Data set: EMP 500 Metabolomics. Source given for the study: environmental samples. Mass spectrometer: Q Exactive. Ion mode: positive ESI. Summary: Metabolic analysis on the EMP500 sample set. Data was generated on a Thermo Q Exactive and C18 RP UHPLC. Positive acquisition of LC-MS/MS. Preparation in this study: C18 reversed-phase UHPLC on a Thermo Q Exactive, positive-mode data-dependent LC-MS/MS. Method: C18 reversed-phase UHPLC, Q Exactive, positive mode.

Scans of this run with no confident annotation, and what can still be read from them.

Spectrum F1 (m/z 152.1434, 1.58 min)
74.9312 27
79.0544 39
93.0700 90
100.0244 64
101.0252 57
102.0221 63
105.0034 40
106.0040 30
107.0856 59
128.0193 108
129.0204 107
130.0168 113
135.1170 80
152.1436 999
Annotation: C10H18N+; most likely C10H17N as [M+H]+. No structure assigned.

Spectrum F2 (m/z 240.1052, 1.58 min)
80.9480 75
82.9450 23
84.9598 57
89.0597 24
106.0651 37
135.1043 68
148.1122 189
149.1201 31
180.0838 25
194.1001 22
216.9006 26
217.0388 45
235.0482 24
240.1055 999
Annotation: Precursor loses CH2O2 to 194.1001, C2H4O2 to 180.0838. Small ions: 148.1122 C10H14N+, 106.0651 C7H8N+, 89.0597 C4H9O2+.

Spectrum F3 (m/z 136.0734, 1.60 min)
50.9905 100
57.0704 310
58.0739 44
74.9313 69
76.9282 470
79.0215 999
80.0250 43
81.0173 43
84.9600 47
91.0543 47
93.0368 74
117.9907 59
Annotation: Composition C6H11NNaO+; not identified further. This ion alone may not settle the call. Some main peaks are unassigned, so the spectrum may be mixed.

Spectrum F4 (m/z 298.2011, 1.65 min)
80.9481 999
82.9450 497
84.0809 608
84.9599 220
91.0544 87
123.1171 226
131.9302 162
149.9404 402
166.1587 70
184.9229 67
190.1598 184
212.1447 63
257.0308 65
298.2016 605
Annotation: Composition C16H28NO4+; not identified further. This ion alone may not settle the call. Some main peaks are unassigned, so the spectrum may be mixed.

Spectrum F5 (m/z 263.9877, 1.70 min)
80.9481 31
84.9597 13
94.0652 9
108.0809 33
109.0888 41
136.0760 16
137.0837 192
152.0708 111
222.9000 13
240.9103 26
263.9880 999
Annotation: Unassigned.

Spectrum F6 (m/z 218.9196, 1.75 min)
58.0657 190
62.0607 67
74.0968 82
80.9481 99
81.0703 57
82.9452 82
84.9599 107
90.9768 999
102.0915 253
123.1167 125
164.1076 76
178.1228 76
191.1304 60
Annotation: Not annotated.

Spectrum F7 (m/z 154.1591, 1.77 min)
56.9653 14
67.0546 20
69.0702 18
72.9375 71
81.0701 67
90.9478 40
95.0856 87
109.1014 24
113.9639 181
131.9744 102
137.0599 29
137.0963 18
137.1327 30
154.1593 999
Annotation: Tentative composition C10H20N+.

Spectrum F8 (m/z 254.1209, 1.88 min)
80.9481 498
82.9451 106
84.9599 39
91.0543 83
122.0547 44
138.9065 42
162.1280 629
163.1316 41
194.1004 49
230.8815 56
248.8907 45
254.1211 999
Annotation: Small ions: 162.1280 C11H16N+, 91.0543 C7H7+.

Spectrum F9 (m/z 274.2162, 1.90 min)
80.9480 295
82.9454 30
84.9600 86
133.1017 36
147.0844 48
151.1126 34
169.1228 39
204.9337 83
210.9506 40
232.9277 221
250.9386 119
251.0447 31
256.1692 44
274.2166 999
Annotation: Small ions: 151.1126 C10H15O+, 133.1017 C10H13+.

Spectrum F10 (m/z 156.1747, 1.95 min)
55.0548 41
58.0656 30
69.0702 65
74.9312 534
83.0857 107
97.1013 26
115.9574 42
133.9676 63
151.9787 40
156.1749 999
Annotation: Composition C10H22N+; not identified further.

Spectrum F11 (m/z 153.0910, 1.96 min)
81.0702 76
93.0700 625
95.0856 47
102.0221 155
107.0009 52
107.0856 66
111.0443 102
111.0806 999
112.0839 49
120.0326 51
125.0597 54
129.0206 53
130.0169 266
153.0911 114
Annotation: Composition C9H13O2+; not identified further. A better scan would help confirm this.
Peak assignments: 153.0911 C9H13O2+ (precursor); 125.0597 C7H9O2+; 111.0806 C7H11O+; 111.0443 C6H7O2+; 107.0856 C8H11+; 95.0856 C7H11+; 93.0700 C7H9+; 81.0702 C6H9+

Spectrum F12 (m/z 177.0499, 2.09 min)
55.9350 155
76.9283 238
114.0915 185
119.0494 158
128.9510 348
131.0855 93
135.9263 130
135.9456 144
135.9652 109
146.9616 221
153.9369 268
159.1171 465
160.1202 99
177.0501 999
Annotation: Unassigned.

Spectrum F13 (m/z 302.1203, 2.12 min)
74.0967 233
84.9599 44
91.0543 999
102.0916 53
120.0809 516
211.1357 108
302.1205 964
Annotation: Tentative composition C11H21NNaO7+. This ion alone may not settle the call.
Peak assignments: 302.1205 C11H21NNaO7+ (precursor); 120.0809 C8H10N+; 102.0916 C5H12NO+; 91.0543 C7H7+; 74.0967 C4H12N+

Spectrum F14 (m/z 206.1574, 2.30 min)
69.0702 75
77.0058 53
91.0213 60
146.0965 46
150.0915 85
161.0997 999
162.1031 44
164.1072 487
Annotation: Tentative composition C10H24NOS+. This ion alone may not settle the call.
Peak assignments: 161.0997 C8H17OS+; 91.0213 C3H7OS+; 77.0058 C2H5OS+; 69.0702 C5H9+

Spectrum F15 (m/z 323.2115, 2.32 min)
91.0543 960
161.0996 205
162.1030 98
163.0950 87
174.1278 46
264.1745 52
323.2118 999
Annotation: Tentatively N-[(1-benzyl-4-phenylpiperidin-4-yl)methyl]acetamide, CC(=O)NCC1(c2ccccc2)CCN(Cc2ccccc2)CC1 or a related isomer (C21H26N2O, [M+H]+). Class: Piperidines.
Structure candidates for C21H26N2O [M+H]+, most likely first: N-[(1-benzyl-4-phenylpiperidin-4-yl)methyl]acetamide, CC(=O)NCC1(c2ccccc2)CCN(Cc2ccccc2)CC1 39%; CCC(=O)N(c1ccccc1)C1CCN(Cc2ccccc2)CC1 4%; not listed 57%
Peak assignments: 323.2118 C21H27N2O+ (precursor); 264.1745 C19H22N+; 174.1278 C12H16N+; 91.0543 C7H7+

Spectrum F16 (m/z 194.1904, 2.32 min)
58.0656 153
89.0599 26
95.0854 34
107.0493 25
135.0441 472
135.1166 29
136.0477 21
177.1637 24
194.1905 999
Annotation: C13H24N+; most likely C13H23N as [M+H]+. No structure assigned.

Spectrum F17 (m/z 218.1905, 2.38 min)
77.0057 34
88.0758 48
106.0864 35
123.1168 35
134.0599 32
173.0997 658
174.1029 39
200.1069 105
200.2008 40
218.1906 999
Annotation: Tentative composition C15H24N+. This ion alone may not settle the call.

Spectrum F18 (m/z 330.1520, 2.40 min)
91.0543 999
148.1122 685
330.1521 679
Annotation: Tentative formulas, best first: C19H24NO2S+, score 0.42. Small ions: 148.1122 C10H14N+, 91.0543 C7H7+.

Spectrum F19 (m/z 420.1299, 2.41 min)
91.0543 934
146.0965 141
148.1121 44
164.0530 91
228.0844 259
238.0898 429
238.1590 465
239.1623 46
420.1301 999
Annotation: Tentative formulas, best first: C21H26NO4S2+, score 0.41. Small ions: 146.0965 C10H12N+, 91.0543 C7H7+.

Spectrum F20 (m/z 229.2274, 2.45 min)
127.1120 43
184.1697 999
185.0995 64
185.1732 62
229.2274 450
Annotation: Tentative composition C13H29N2O+. This ion alone may not settle the call.
Peak assignments: 229.2274 C13H29N2O+ (precursor); 184.1697 C11H22NO+; 127.1120 C8H15O+

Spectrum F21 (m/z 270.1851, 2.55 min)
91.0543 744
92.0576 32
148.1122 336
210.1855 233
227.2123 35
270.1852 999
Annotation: C18H24NO+; most likely C18H23NO as [M+H]+. No structure assigned.
Peak assignments: 270.1852 C18H24NO+ (precursor); 148.1122 C10H14N+; 91.0543 C7H7+

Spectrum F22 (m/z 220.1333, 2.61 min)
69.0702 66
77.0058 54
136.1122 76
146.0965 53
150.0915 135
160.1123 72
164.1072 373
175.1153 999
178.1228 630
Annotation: C13H18NO2+; most likely C13H17NO2 as [M+H]+. No structure assigned.
Peak assignments: 178.1228 C11H16NO+; 164.1072 C10H14NO+; 160.1123 C11H14N+; 150.0915 C9H12NO+; 146.0965 C10H12N+; 136.1122 C9H14N+; 69.0702 C5H9+

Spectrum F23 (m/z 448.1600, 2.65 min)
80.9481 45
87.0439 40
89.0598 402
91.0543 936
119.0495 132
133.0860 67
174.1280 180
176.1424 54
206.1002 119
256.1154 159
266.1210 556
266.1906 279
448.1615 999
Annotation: Small ions: 174.1280 C12H16N+, 91.0543 C7H7+, 89.0598 C4H9O2+.

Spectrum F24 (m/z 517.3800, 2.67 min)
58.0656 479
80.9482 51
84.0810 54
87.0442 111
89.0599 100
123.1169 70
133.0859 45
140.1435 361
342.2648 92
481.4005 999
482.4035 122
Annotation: Small ions: 140.1435 C9H18N+, 123.1169 C9H15+, 89.0599 C4H9O2+, 87.0442 C4H7O2+, 84.0810 C5H10N+, 58.0656 C3H8N+.

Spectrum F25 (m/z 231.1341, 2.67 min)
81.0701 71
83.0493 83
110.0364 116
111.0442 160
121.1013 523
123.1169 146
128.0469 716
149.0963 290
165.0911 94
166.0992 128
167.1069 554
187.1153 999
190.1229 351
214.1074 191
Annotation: Tentative composition C10H19N2O4+. This spectrum alone may not be enough to confirm it.

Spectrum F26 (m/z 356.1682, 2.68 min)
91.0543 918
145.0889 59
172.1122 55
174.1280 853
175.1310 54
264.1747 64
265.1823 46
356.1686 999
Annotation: Tentative formulas, best first: C21H26NO2S+, score 0.70. Top candidate: [M+H]+ of C21H25NO2S. Assuming C21H26NO2S+: fragments: 264.1747 C19H22N+, 174.1280 C12H16N+, 172.1122 C12H14N+, 91.0543 C7H7+.

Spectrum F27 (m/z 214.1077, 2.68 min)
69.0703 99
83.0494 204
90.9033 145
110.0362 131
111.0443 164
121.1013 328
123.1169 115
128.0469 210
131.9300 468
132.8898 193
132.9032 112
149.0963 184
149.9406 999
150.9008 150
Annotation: Tentative composition C10H16NO4+. This ion alone may not settle the call.

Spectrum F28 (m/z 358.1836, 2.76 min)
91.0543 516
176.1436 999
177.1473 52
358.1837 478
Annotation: Tentative formulas, best first: C21H28NO2S+, score 0.30. Small ions: 91.0543 C7H7+.

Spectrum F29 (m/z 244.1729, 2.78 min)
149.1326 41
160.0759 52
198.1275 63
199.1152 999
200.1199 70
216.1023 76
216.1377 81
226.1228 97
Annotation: Tentative formulas, best first: C13H26NOS+, score 0.22. Precursor loses C2H7N to 199.1152.
